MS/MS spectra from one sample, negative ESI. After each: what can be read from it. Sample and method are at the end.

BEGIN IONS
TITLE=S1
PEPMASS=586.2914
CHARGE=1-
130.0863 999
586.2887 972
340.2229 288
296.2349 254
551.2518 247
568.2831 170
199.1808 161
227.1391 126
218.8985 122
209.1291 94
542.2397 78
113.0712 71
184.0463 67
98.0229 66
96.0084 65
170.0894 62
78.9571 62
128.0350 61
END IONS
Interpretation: Precursor loses H2O + NH3 to 551.2518. Fragments with one fitting formula: 113.0712 C5H9N2O-, 96.0084 C4H2NO2-. Ranked ion formulas (unconfirmed): C22H44N5O13- (88% of fragment height). RT 5.0 min. Energy setting: 40.

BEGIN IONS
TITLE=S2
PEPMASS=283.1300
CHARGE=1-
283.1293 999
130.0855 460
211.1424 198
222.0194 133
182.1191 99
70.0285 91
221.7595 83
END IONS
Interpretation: Ion formula probably C13H19N2O5-. This ion alone may not settle the call. Estimated probability 0.62. RT 5.0 min. Energy setting: 40.
Peaks: 283.1293 C13H19N2O5- (precursor); 211.1424 C11H19N2O2- (loss of C2O3); 130.0855 C6H12NO2- (loss of C7H7NO3); 70.0285 C3H4NO-

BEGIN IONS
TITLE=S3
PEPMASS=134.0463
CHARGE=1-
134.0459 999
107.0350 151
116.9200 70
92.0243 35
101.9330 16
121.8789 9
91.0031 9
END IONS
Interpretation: The ion is C5H4N5-. A better scan would help confirm this. Estimated probability 0.98. RT 5.0 min. Energy setting: 40.
Peaks: 134.0459 C5H4N5- (precursor); 107.0350 C4H3N4- (loss of HCN); 92.0243 C4H2N3- (loss of CH2N2)

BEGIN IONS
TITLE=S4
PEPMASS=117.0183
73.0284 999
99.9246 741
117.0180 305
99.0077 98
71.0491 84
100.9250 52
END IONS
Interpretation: Tentatively Succinic acid, O=C(O)CCC(=O)O (C4H6O4, [M-H]-). Estimated probability 0.65. The spectrum may be mixed. RT 5.0 min. Energy setting: 40.
Possible structures for C4H6O4 [M-H]- (probability): 0.65 Succinic acid, O=C(O)CCC(=O)O; 0.35 not listed
Peaks: 117.0180 C4H5O4- (precursor); 99.0077 C4H3O3- (loss of H2O); 73.0284 C3H5O2- (loss of CO2)

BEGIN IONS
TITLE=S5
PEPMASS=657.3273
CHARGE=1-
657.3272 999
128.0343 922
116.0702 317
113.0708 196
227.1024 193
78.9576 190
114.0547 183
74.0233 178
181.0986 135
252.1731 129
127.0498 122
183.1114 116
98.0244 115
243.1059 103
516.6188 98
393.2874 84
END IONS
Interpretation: Fragments with one fitting formula: 128.0343 C5H6NO3-, 116.0702 C5H10NO2-, 113.0708 C5H9N2O-, 98.0244 C4H4NO2-, 74.0233 C2H4NO2-. Commonly read as 74.0233 (glycinate), though other structures fit. RT 5.0 min. Energy setting: 40.

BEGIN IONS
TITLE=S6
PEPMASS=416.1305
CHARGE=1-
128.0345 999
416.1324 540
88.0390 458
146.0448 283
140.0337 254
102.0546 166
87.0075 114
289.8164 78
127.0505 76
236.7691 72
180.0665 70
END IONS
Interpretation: Ranked ion formulas (unconfirmed): C16H22N3O10- (88% of fragment height); C14H27NO11P- (88% of fragment height). The first would be C16H23N3O10 as [M-H]-. Under C16H22N3O10-: fragments: 180.0665 C9H10NO3-, 146.0448 C5H8NO4-, 140.0337 C6H6NO3-, 128.0345 C5H6NO3-, 127.0505 C5H7N2O2-, 102.0546 C4H8NO2-, 88.0390 C3H6NO2-, 87.0075 C3H3O3-. RT 5.0 min. Energy setting: 40.

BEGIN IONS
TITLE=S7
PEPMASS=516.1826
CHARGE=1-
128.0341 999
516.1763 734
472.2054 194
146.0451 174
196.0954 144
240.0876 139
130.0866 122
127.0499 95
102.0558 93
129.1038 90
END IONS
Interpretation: Fragments with one fitting formula: 128.0341 C5H6NO3-, 102.0558 C4H8NO2-. RT 5.0 min. Energy setting: 40.

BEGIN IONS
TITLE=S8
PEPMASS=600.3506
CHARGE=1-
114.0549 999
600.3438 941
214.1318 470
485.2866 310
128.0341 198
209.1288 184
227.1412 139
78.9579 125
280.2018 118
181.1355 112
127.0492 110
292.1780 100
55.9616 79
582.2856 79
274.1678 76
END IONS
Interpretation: Fragments with one fitting formula: 128.0341 C5H6NO3-, 114.0549 C5H8NO2-. RT 5.0 min. Energy setting: 40.

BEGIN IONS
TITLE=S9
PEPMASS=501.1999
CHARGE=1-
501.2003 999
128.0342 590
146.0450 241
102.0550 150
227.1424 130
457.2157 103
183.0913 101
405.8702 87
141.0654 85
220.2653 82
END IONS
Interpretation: Fragments with one fitting formula: 128.0342 C5H6NO3-, 102.0550 C4H8NO2-. RT 5.0 min. Energy setting: 40.

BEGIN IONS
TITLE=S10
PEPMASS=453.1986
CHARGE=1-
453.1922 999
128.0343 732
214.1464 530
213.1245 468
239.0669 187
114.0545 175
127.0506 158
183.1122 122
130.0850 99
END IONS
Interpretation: Reads as magnesium adduct ion (MgC18H36NO8Cl-). Estimated probability 0.52. RT 5.0 min. Energy setting: 40.

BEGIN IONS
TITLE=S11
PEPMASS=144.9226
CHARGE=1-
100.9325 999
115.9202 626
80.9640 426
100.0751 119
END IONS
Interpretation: Reads as inorganic or metal-containing ion. Estimated probability 0.80. RT 5.0 min. Energy setting: 40.

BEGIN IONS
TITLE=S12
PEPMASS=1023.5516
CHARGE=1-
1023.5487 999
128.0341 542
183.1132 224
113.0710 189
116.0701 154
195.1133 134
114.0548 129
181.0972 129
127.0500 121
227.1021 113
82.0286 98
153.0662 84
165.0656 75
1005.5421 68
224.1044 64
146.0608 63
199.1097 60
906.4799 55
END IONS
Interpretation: Fragments with one fitting formula: 128.0341 C5H6NO3-, 116.0701 C5H10NO2-, 114.0548 C5H8NO2-, 113.0710 C5H9N2O-. RT 5.0 min. Energy setting: 40.

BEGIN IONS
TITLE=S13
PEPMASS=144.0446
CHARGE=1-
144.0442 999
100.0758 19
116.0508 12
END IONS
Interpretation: Ion formula probably C9H6NO-. RT 5.0 min. Energy setting: 40.

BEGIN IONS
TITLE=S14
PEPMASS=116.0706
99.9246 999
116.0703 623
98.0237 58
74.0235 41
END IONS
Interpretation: Ion C5H10NO2-, likely [M-H]- of C5H11NO2; structure open. The spectrum may be mixed. RT 5.0 min. Energy setting: 40.

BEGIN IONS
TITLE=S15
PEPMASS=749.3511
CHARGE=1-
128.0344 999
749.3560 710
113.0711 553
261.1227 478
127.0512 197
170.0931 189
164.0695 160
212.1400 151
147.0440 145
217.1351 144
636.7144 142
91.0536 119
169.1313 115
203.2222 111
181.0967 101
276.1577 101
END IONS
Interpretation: Fragments with one fitting formula: 128.0344 C5H6NO3-, 113.0711 C5H9N2O-. RT 5.0 min. Energy setting: 40.

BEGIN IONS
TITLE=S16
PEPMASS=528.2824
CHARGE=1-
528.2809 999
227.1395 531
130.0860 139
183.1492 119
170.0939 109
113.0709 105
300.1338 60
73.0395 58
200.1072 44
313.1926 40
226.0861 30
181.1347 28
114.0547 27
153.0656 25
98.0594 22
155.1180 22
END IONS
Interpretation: [M-H]- of C27H39N5O6; a weak lead is CCC(C)C(NC(=O)C1CCCN1C(=O)C(Cc1ccccc1)NC(=O)C1CCCN1C(=O)CN)C(=O)O or something close to it. Likely class: Polypeptides. Estimated probability 0.52. RT 5.0 min. Energy setting: 40.
Possible structures for C27H39N5O6 [M-H]- (probability): 0.16 CC(C)CC(NC(=O)C1CCCN1C(=O)C(Cc1ccccc1)NC(=O)C1CCCN1C(=O)CN)C(=O)O; 0.08 CCC(C)C(NC(=O)C1CCCN1C(=O)C(Cc1ccccc1)NC(=O)C1CCCN1C(=O)CN)C(=O)O; 0.76 not listed
Peaks: 528.2809 C27H38N5O6- (precursor); 313.1926 C24H25-; 300.1338 C16H18N3O3-; 227.1395 C11H19N2O3-; 226.0861 C14H12NO2-; 200.1072 C13H14NO-; 183.1492 C10H19N2O-; 155.1180 C8H15N2O-; 153.0656 C7H9N2O2-; 130.0860 C6H12NO2-; 114.0547 C5H8NO2-; 113.0709 C5H9N2O-; 98.0594 C5H8NO-; 73.0395 C2H5N2O-

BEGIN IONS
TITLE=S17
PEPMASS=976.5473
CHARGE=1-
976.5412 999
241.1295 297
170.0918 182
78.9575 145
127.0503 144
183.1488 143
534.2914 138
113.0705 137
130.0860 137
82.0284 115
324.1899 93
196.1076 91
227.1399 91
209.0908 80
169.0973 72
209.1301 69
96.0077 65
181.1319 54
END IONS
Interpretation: Unassigned. RT 5.0 min. Energy setting: 40.

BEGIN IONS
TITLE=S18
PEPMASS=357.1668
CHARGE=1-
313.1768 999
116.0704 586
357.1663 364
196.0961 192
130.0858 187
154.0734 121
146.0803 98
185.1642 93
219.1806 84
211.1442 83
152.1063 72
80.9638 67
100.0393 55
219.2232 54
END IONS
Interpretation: Precursor loses CO2 to 313.1768. Fragments with one fitting formula: 146.0803 C6H12NO3-, 116.0704 C5H10NO2-, 100.0393 C4H6NO2-. RT 5.0 min. Energy setting: 40.

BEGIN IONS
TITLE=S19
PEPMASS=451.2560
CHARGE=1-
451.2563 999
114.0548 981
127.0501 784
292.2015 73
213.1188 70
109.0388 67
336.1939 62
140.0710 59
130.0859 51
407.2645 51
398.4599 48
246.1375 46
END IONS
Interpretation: Fragments with one fitting formula: 114.0548 C5H8NO2-. Ranked ion formulas (unconfirmed): C22H35N4O6- (90% of fragment height). RT 5.0 min. Energy setting: 40.

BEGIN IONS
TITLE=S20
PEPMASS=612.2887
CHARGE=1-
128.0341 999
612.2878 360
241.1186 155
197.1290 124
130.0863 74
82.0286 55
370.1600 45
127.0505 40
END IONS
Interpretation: Ion C27H42N5O11-, likely [M-H]- of C27H43N5O11; structure open. Estimated probability 0.89. RT 5.0 min. Energy setting: 40.
Peaks: 612.2878 C27H42N5O11- (precursor); 241.1186 C11H17N2O4-; 197.1290 C10H17N2O2-; 130.0863 C6H12NO2-; 128.0341 C5H6NO3-; 127.0505 C5H7N2O2-; 82.0286 C4H4NO-

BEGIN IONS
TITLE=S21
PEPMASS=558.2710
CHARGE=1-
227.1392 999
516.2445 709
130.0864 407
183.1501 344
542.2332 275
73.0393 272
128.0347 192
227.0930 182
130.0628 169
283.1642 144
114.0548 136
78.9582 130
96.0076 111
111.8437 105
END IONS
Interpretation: Fragments with one fitting formula: 128.0347 C5H6NO3-, 114.0548 C5H8NO2-, 73.0393 C2H5N2O-. RT 5.0 min. Energy setting: 40.

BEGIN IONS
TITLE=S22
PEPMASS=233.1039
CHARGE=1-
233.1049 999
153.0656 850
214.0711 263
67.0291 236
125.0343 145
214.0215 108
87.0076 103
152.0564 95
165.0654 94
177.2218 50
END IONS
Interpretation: Fragments with one fitting formula: 67.0291 C3H3N2-. RT 5.0 min. Energy setting: 40.

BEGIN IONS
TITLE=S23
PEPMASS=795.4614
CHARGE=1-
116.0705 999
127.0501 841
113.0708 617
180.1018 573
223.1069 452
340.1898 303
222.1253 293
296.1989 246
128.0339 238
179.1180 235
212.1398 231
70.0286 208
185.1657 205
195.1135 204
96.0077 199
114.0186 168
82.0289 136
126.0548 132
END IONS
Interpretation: Fragments with one fitting formula: 128.0339 C5H6NO3-, 116.0705 C5H10NO2-, 114.0186 C4H4NO3-, 113.0708 C5H9N2O-, 82.0289 C4H4NO-, 70.0286 C3H4NO-. The spectrum may be mixed. RT 5.0 min. Energy setting: 40.

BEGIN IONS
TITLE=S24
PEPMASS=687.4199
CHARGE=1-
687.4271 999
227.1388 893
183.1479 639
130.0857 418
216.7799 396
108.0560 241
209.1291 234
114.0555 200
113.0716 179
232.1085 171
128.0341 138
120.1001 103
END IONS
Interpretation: Fragments with one fitting formula: 128.0341 C5H6NO3-, 114.0555 C5H8NO2-, 113.0716 C5H9N2O-. RT 5.0 min. Energy setting: 40.

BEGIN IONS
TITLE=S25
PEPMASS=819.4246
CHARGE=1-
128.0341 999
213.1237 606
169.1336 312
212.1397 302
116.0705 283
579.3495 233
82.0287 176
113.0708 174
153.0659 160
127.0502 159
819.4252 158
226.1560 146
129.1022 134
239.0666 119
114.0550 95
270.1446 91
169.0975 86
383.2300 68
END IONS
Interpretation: Ion C38H59N8O12-, likely [M-H]- of C38H60N8O12; structure open. Estimated probability 0.74. RT 5.0 min. Energy setting: 40.
Peaks: 819.4252 C38H59N8O12- (precursor); 213.1237 C10H17N2O3-; 212.1397 C10H18N3O2-; 169.1336 C9H17N2O-; 169.0975 C8H13N2O2-; 153.0659 C7H9N2O2-; 129.1022 C6H13N2O-; 128.0341 C5H6NO3-; 127.0502 C5H7N2O2-; 116.0705 C5H10NO2-; 114.0550 C5H8NO2-; 113.0708 C5H9N2O-; 82.0287 C4H4NO-
